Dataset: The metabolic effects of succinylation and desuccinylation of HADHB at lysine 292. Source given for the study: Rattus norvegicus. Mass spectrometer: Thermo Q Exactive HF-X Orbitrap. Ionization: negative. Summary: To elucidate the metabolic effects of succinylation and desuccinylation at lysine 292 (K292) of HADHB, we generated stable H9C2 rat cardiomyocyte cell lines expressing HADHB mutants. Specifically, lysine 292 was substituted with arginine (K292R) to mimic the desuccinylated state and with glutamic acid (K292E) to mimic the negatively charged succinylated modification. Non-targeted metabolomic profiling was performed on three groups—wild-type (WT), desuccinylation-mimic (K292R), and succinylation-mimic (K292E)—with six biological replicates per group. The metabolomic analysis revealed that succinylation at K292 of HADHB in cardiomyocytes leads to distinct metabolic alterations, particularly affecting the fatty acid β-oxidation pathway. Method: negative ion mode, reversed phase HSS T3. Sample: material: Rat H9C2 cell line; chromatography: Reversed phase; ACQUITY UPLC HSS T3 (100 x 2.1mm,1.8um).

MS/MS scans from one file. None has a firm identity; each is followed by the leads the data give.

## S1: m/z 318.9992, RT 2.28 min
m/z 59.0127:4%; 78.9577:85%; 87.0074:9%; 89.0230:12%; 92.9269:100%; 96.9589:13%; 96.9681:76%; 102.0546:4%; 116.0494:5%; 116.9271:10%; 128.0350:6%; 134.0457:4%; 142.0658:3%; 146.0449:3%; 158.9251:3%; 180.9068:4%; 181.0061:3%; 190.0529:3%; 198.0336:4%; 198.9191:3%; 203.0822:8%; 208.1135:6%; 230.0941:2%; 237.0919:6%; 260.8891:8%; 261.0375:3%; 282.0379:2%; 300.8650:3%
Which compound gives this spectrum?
Small ions: 128.0350 C5H6NO3-, 89.0230 C3H5O3-. No confident formula. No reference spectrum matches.

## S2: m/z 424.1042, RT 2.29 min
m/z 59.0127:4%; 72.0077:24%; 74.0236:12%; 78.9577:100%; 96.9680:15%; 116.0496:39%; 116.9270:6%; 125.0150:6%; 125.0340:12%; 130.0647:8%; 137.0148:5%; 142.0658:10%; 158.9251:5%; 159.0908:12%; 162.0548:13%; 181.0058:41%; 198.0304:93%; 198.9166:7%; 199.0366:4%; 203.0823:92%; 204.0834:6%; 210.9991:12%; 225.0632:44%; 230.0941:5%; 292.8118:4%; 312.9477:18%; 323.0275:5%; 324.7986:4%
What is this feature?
Small ions: 142.0658 C10H8N-, 130.0647 C9H8N-, 116.0496 C8H6N-, 74.0236 C2H4NO2-. No confident formula. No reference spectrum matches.

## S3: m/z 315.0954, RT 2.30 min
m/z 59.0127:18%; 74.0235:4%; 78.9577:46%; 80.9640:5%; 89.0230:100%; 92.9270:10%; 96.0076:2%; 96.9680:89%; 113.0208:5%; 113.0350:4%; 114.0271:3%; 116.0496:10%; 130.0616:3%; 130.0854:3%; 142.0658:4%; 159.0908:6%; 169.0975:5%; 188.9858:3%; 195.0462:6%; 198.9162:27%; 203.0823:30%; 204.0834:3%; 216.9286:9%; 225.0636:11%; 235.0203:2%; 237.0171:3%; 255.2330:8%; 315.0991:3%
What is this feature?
Small ions: 159.0908 C10H11N2-, 116.0496 C8H6N-, 89.0230 C3H5O3-. Commonly read as 89.0230 (lactate), though other structures fit. No confident formula. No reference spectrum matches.

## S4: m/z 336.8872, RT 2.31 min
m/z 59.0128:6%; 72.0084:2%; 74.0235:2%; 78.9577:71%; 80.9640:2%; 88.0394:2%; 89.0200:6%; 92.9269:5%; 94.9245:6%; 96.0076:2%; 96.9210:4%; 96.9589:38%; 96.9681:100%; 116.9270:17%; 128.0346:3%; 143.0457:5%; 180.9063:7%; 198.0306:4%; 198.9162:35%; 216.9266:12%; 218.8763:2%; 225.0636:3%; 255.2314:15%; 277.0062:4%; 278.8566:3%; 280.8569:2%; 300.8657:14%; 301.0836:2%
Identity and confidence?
Likely inorganic or metal-containing ion. Estimated probability 0.80.

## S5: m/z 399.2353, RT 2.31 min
m/z 58.0286:15% C2H4NO-; 59.0127:16% C2H3O2-; 78.9578:69%; 79.9560:6%; 87.0554:7% C3H7N2O-; 88.0394:9% C3H6NO2-; 92.9269:9%; 94.9242:9%; 96.9683:47%; 116.9270:7%; 127.0496:10% C5H7N2O2-; 131.0819:100% C5H11N2O2-; 156.0775:7% C6H10N3O2-; 166.0864:28% C9H12NO2-; 168.0262:9%; 173.1026:62% C6H13N4O2-; 190.8599:8%; 198.0306:14%; 200.1754:15% C10H22N3O-; 203.0824:7%; 225.0636:8%; 271.2138:51%; 296.2081:9%; 301.0387:5%; 313.2341:17% C14H29N6O2- (loss of C3H2O3); 322.8468:9%; 357.2158:18%; 399.2403:21%
Best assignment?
Tentative composition C17H31N6O5-. Estimated probability 0.58.

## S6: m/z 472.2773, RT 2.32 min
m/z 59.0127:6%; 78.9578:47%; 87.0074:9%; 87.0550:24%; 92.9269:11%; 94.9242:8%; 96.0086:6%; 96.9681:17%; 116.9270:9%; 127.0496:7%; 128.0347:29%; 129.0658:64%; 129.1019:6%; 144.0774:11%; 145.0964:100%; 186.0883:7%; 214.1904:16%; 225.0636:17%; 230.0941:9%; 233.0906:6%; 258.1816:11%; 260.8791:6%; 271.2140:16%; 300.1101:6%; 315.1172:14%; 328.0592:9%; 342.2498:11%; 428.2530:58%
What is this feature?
Small ions: 129.0658 C5H9N2O2-, 128.0347 C5H6NO3-, 127.0496 C5H7N2O2-, 96.0086 C4H2NO2-, 87.0550 C3H7N2O-, 87.0074 C3H3O3-, 59.0127 C2H3O2-. No confident formula. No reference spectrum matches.

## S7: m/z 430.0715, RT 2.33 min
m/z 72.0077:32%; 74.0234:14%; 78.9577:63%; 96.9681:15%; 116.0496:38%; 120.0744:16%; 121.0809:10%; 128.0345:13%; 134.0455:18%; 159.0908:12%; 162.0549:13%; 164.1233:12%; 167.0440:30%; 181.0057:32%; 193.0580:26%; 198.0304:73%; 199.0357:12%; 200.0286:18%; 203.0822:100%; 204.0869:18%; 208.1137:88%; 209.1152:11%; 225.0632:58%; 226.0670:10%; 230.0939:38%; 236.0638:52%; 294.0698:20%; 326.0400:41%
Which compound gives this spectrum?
Small ions: 128.0345 C5H6NO3-, 116.0496 C8H6N-. No confident formula. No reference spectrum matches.

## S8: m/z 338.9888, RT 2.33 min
m/z 59.0127:7% C2H3O2-; 72.0084:7%; 74.0233:10%; 78.9576:88% O3P-; 86.0235:4%; 88.0394:4%; 92.9268:10%; 94.9242:6%; 96.9680:100% H2O4P-; 99.0555:7%; 112.9357:5%; 116.9269:53%; 117.0547:20% C5H9O3-; 117.9282:12%; 118.0494:6%; 128.0345:20%; 143.0452:30%; 143.0709:4%; 158.9248:9%; 162.0548:5%; 176.9350:6%; 179.0457:4%; 181.0061:6%; 198.0334:18%; 200.0291:5%; 203.0824:6%; 241.0113:17%; 281.1089:10%
What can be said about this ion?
Ion C6H13O12P2-, likely [M-H]- of C6H14O12P2; structure open. A better scan would help confirm this. Estimated probability 0.85.
Possible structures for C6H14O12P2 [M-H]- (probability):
Fructose 2,6-bisphosphate, O=P(O)(O)OCC1OC(CO)(OP(=O)(O)O)C(O)C1O (0.04)
Glucose-1,6-diphosphate, O=P(O)(O)OCC1OC(OP(=O)(O)O)C(O)C(O)C1O (0.03)
1,6-di-O-phosphono-fructose, O=C(COP(=O)(O)O)C(O)C(O)C(O)COP(=O)(O)O (0.03)
other (0.90)

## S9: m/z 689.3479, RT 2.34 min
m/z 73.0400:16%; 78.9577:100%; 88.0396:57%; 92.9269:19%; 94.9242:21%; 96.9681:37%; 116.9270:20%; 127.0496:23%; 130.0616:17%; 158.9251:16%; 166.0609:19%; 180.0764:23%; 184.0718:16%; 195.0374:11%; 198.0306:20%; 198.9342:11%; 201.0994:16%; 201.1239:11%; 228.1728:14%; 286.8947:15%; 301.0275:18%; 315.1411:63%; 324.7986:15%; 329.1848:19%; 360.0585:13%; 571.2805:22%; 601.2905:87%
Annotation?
Small ions: 127.0496 C5H7N2O2-, 88.0396 C3H6NO2-, 73.0400 C2H5N2O-. No confident formula. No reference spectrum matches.

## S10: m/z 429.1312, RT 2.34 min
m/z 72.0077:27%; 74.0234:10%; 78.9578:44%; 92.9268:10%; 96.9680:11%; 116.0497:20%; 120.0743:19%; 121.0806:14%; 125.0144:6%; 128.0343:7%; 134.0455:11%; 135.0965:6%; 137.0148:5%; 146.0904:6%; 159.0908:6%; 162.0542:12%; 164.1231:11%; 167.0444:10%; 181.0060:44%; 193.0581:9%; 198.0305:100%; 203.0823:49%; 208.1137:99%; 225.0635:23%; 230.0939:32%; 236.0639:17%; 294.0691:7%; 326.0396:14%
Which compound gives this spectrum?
Small ions: 159.0908 C10H11N2-, 128.0343 C5H6NO3-, 116.0497 C8H6N-. No confident formula. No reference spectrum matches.

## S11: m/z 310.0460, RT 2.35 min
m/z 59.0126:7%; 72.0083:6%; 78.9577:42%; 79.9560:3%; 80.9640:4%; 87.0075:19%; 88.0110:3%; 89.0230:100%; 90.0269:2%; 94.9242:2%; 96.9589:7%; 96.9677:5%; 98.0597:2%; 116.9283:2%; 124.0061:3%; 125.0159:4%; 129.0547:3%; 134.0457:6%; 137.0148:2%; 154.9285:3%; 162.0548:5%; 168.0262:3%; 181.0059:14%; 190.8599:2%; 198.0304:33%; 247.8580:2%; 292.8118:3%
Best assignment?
Small ions: 89.0230 C3H5O3-, 87.0075 C3H3O3-, 72.0083 C2H2NO2-. Commonly read as 89.0230 (lactate), though other structures fit. No confident formula. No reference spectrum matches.

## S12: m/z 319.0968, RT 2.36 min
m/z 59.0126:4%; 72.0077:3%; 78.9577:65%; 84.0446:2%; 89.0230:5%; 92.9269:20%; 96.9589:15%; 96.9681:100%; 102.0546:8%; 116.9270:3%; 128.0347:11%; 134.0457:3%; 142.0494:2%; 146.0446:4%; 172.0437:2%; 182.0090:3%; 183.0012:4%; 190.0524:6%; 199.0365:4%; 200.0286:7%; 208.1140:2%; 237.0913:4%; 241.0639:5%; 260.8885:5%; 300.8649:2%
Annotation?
Small ions: 128.0347 C5H6NO3-, 102.0546 C4H8NO2-, 89.0230 C3H5O3-. No confident formula. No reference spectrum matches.

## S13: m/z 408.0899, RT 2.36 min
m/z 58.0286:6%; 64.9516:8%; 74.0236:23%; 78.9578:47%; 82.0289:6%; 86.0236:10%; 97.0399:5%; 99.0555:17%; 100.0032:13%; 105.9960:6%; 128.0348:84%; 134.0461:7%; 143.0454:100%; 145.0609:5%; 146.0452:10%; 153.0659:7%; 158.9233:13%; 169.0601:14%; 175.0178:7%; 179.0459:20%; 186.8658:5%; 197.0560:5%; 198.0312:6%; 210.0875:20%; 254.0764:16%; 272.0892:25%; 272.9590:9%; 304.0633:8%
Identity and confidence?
Small ions: 169.0601 C7H9N2O3-, 153.0659 C7H9N2O2-, 145.0609 C5H9N2O3-, 143.0454 C5H7N2O3-, 134.0461 C5H4N5-, 128.0348 C5H6NO3-, 100.0032 C3H2NO3-, 99.0555 C4H7N2O-, 97.0399 C4H5N2O-, 86.0236 C3H4NO2-, 82.0289 C4H4NO-, 74.0236 C2H4NO2-. Commonly read as 74.0236 (glycinate), though other structures fit. No confident formula. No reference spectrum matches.

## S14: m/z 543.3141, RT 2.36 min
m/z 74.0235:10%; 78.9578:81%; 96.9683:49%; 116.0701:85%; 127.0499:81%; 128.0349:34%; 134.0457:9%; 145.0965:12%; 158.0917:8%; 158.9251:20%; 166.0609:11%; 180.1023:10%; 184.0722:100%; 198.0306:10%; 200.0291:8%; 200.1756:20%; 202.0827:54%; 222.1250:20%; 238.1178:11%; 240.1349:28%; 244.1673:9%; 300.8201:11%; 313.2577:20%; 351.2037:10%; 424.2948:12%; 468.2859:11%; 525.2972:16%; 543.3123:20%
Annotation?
Small ions: 158.0917 C6H12N3O2-, 145.0965 C6H13N2O2-, 128.0349 C5H6NO3-, 127.0499 C5H7N2O2-, 116.0701 C5H10NO2-, 74.0235 C2H4NO2-. No confident formula. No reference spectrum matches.

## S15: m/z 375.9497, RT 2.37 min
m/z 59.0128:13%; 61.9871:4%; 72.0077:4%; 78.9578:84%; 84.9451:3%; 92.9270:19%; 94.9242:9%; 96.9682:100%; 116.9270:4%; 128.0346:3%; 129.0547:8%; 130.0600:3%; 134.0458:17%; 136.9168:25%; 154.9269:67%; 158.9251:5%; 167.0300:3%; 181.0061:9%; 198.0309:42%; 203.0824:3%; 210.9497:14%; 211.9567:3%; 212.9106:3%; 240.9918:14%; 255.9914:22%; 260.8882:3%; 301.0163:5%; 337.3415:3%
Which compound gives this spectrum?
Small ions: 129.0547 C6H9O3-, 59.0128 C2H3O2-. No confident formula. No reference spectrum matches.
